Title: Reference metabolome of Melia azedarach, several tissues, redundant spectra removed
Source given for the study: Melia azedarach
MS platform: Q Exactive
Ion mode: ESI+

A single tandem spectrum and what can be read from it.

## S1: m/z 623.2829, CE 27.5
55.0552 2.1 [C4H7+]; 83.0498 3.4 [C5H7O+]; 91.0547 2.1 [C7H7+]; 105.0705 2.0 [C8H9+]; 147.0803 2.0 [C10H11O+]; 213.1268 3.0; 273.1474 2.4 [C15H22NaO3+]; 359.1462 2.2; 463.2092 2.2 [C26H32NaO6+]; 477.2255 6.0 [C27H34NaO6+]; 505.2176 2.1; 523.2306 9.9 [C28H36NaO8+]; 537.2467 4.0 [C29H38NaO8+]; 623.2828 100.0 [C33H44NaO10+ (precursor)].
Tentative composition C33H44NaO10+.
